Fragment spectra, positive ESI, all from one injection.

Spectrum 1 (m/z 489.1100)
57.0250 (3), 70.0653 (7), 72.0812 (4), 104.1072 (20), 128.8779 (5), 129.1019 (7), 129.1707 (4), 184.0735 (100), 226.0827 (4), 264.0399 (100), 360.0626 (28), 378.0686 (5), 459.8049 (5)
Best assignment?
By mass alone: 104.1072 C5H14NO+, 70.0653 C4H8N+. Possible markers: 104.1072 (choline). No formula scored well. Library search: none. Retention 0.3 min.

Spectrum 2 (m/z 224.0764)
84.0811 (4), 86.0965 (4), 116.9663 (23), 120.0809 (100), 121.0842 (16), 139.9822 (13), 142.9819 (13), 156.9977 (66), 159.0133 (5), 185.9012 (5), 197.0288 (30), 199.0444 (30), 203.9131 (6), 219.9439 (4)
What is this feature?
Tentative composition C7H14NO7+. May be an in-source fragment. Much of the strong signal is not assigned to this ion. Retention 0.5 min.

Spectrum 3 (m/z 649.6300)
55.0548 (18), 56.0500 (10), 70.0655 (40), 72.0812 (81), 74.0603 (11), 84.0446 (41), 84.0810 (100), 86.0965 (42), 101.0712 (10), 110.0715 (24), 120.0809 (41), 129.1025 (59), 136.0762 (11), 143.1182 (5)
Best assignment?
By mass alone: 136.0762 C8H10NO+, 129.1025 C6H13N2O+, 120.0809 C8H10N+, 110.0715 C5H8N3+, 101.0712 C4H9N2O+, 86.0965 C5H12N+, 84.0810 C5H10N+, 84.0446 C4H6NO+, 74.0603 C3H8NO+, 72.0812 C4H10N+, 70.0655 C4H8N+, 56.0500 C3H6N+, 55.0548 C4H7+. Possible markers: 120.0809 (phenylalanine immonium), 110.0715 (histidine immonium), 86.0965 (leucine or isoleucine immonium). No formula scored well. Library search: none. Retention 3.0 min.

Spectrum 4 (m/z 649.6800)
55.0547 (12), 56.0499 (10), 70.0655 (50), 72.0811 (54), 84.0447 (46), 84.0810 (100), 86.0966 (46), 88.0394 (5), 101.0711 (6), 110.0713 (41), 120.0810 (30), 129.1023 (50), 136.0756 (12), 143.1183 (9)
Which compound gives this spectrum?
By mass alone: 143.1183 C7H15N2O+, 136.0756 C8H10NO+, 129.1023 C6H13N2O+, 120.0810 C8H10N+, 110.0713 C5H8N3+, 101.0711 C4H9N2O+, 88.0394 C3H6NO2+, 86.0966 C5H12N+, 84.0810 C5H10N+, 84.0447 C4H6NO+, 72.0811 C4H10N+, 70.0655 C4H8N+, 56.0499 C3H6N+, 55.0547 C4H7+. Possible markers: 120.0810 (phenylalanine immonium), 110.0713 (histidine immonium), 86.0966 (leucine or isoleucine immonium). No formula scored well. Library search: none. Retention 3.1 min.

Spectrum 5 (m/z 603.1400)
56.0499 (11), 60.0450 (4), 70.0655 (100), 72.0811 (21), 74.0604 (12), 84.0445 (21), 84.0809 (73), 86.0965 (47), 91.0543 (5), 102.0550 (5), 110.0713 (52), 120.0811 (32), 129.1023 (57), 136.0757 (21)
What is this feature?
By mass alone: 136.0757 C8H10NO+, 129.1023 C6H13N2O+, 120.0811 C8H10N+, 110.0713 C5H8N3+, 102.0550 C4H8NO2+, 86.0965 C5H12N+, 84.0809 C5H10N+, 84.0445 C4H6NO+, 74.0604 C3H8NO+, 72.0811 C4H10N+, 70.0655 C4H8N+, 56.0499 C3H6N+. Possible markers: 136.0757 (tyrosine immonium), 120.0811 (phenylalanine immonium), 110.0713 (histidine immonium). No formula scored well. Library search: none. Retention 3.2 min.

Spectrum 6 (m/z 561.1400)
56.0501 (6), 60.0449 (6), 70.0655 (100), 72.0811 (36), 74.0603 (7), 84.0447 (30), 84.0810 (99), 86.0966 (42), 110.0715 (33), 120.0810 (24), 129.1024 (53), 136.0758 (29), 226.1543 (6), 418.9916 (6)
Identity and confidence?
By mass alone: 136.0758 C8H10NO+, 129.1024 C6H13N2O+, 120.0810 C8H10N+, 110.0715 C5H8N3+, 86.0966 C5H12N+, 84.0810 C5H10N+, 84.0447 C4H6NO+, 74.0603 C3H8NO+, 72.0811 C4H10N+, 70.0655 C4H8N+, 60.0449 C2H6NO+, 56.0501 C3H6N+. Possible markers: 136.0758 (tyrosine immonium), 120.0810 (phenylalanine immonium), 110.0715 (histidine immonium). Formula candidates: C23H25N6O9S+ 0.09. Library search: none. Retention 3.2 min.

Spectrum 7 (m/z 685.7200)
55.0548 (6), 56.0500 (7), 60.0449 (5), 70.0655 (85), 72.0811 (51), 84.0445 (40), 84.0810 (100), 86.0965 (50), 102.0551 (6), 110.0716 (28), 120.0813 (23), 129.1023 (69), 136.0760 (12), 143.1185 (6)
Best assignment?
By mass alone: 143.1185 C7H15N2O+, 136.0760 C8H10NO+, 129.1023 C6H13N2O+, 120.0813 C8H10N+, 110.0716 C5H8N3+, 102.0551 C4H8NO2+, 86.0965 C5H12N+, 84.0810 C5H10N+, 84.0445 C4H6NO+, 72.0811 C4H10N+, 70.0655 C4H8N+, 56.0500 C3H6N+, 55.0548 C4H7+. Possible markers: 120.0813 (phenylalanine immonium), 110.0716 (histidine immonium), 86.0965 (leucine or isoleucine immonium). No formula scored well. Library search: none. Retention 3.2 min.

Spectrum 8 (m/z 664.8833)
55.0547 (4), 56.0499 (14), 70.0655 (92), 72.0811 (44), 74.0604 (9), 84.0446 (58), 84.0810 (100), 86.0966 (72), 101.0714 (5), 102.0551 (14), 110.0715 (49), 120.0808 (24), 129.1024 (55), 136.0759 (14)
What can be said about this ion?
By mass alone: 136.0759 C8H10NO+, 129.1024 C6H13N2O+, 120.0808 C8H10N+, 110.0715 C5H8N3+, 102.0551 C4H8NO2+, 86.0966 C5H12N+, 84.0810 C5H10N+, 84.0446 C4H6NO+, 74.0604 C3H8NO+, 72.0811 C4H10N+, 70.0655 C4H8N+, 56.0499 C3H6N+. Possible markers: 120.0808 (phenylalanine immonium), 110.0715 (histidine immonium), 86.0966 (leucine or isoleucine immonium). No formula scored well. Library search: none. Retention 3.2 min.

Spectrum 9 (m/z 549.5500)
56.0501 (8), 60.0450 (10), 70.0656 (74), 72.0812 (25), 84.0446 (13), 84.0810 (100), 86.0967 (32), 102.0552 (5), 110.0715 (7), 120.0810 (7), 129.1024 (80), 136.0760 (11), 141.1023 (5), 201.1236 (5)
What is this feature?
By mass alone: 141.1023 C7H13N2O+, 136.0760 C8H10NO+, 129.1024 C6H13N2O+, 120.0810 C8H10N+, 110.0715 C5H8N3+, 102.0552 C4H8NO2+, 86.0967 C5H12N+, 84.0810 C5H10N+, 84.0446 C4H6NO+, 72.0812 C4H10N+, 70.0656 C4H8N+, 60.0450 C2H6NO+, 56.0501 C3H6N+. Possible markers: 86.0967 (leucine or isoleucine immonium), 84.0810 (lysine or pipecolate immonium), 70.0656 (proline immonium). No formula scored well. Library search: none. Retention 3.4 min.

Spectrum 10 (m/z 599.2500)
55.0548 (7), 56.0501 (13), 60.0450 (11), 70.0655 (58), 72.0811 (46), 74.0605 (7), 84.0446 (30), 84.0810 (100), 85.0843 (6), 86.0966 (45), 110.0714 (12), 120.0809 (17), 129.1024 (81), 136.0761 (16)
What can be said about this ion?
By mass alone: 136.0761 C8H10NO+, 129.1024 C6H13N2O+, 120.0809 C8H10N+, 110.0714 C5H8N3+, 86.0966 C5H12N+, 84.0810 C5H10N+, 84.0446 C4H6NO+, 74.0605 C3H8NO+, 72.0811 C4H10N+, 70.0655 C4H8N+, 60.0450 C2H6NO+, 56.0501 C3H6N+, 55.0548 C4H7+. Possible markers: 136.0761 (tyrosine immonium), 120.0809 (phenylalanine immonium), 86.0966 (leucine or isoleucine immonium). Formula candidates: C33H35N4O7+ 0.10. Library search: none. Retention 3.4 min.

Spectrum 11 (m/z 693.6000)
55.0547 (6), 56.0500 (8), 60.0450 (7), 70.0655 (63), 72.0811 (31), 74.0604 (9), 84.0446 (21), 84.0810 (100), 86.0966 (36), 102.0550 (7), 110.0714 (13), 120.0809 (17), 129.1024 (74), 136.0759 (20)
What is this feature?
By mass alone: 136.0759 C8H10NO+, 129.1024 C6H13N2O+, 120.0809 C8H10N+, 110.0714 C5H8N3+, 102.0550 C4H8NO2+, 86.0966 C5H12N+, 84.0810 C5H10N+, 84.0446 C4H6NO+, 74.0604 C3H8NO+, 72.0811 C4H10N+, 70.0655 C4H8N+, 60.0450 C2H6NO+, 56.0500 C3H6N+, 55.0547 C4H7+. Possible markers: 136.0759 (tyrosine immonium), 120.0809 (phenylalanine immonium), 86.0966 (leucine or isoleucine immonium). Formula candidates: C38H81N2O8+ 0.09. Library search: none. Retention 3.5 min.

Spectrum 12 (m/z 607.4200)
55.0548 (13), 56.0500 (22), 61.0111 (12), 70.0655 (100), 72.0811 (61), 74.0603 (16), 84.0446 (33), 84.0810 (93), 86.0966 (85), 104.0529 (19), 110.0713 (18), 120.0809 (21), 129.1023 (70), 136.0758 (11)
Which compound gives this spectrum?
By mass alone: 136.0758 C8H10NO+, 129.1023 C6H13N2O+, 120.0809 C8H10N+, 110.0713 C5H8N3+, 86.0966 C5H12N+, 84.0810 C5H10N+, 84.0446 C4H6NO+, 74.0603 C3H8NO+, 72.0811 C4H10N+, 70.0655 C4H8N+, 56.0500 C3H6N+, 55.0548 C4H7+. Possible markers: 120.0809 (phenylalanine immonium), 110.0713 (histidine immonium), 86.0966 (leucine or isoleucine immonium). No formula scored well. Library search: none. Retention 3.6 min.

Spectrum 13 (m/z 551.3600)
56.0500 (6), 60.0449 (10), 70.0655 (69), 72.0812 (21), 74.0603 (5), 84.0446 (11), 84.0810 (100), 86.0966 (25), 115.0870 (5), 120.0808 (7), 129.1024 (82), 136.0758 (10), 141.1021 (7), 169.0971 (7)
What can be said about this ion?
By mass alone: 169.0971 C8H13N2O2+, 141.1021 C7H13N2O+, 136.0758 C8H10NO+, 129.1024 C6H13N2O+, 120.0808 C8H10N+, 115.0870 C5H11N2O+, 86.0966 C5H12N+, 84.0810 C5H10N+, 84.0446 C4H6NO+, 74.0603 C3H8NO+, 72.0812 C4H10N+, 70.0655 C4H8N+, 60.0449 C2H6NO+, 56.0500 C3H6N+. Possible markers: 86.0966 (leucine or isoleucine immonium), 84.0810 (lysine or pipecolate immonium), 70.0655 (proline immonium). Formula candidates: C32H47N4O4+ 0.10. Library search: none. Retention 3.7 min.

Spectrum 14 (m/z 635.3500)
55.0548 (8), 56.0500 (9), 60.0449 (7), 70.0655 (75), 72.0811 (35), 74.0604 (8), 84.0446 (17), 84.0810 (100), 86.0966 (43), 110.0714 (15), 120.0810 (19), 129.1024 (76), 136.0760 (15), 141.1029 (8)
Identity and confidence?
Tentative composition C29H47N8O8+. This ion alone may not settle the call. Retention 3.7 min.
Annotated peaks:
  55.0548 C4H7+
  56.0500 C3H6N+
  60.0449 C2H6NO+
  70.0655 C4H8N+
  72.0811 C4H10N+
  74.0604 C3H8NO+
  84.0446 C4H6NO+
  84.0810 C5H10N+
  86.0966 C5H12N+
  110.0714 C5H8N3+
  120.0810 C8H10N+
  129.1024 C6H13N2O+
  136.0760 C8H10NO+
  141.1029 C7H13N2O+

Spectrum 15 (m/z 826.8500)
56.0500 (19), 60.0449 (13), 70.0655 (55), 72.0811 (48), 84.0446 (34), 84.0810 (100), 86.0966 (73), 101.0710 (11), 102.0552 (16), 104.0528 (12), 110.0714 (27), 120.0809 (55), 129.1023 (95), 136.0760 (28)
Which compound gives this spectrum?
By mass alone: 136.0760 C8H10NO+, 129.1023 C6H13N2O+, 120.0809 C8H10N+, 110.0714 C5H8N3+, 102.0552 C4H8NO2+, 101.0710 C4H9N2O+, 86.0966 C5H12N+, 84.0810 C5H10N+, 84.0446 C4H6NO+, 72.0811 C4H10N+, 70.0655 C4H8N+, 60.0449 C2H6NO+, 56.0500 C3H6N+. Possible markers: 136.0760 (tyrosine immonium), 120.0809 (phenylalanine immonium), 110.0714 (histidine immonium). No formula scored well. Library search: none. Retention 3.8 min.

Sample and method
Organism or sample type: Mus musculus
Instrument: Q Exactive
Preparation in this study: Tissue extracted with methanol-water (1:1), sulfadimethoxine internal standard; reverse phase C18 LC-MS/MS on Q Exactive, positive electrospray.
Extract: methanol-water (1:1)
Method: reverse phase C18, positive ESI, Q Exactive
Data set: ABX 3D Mouse Plates 1-16
Repository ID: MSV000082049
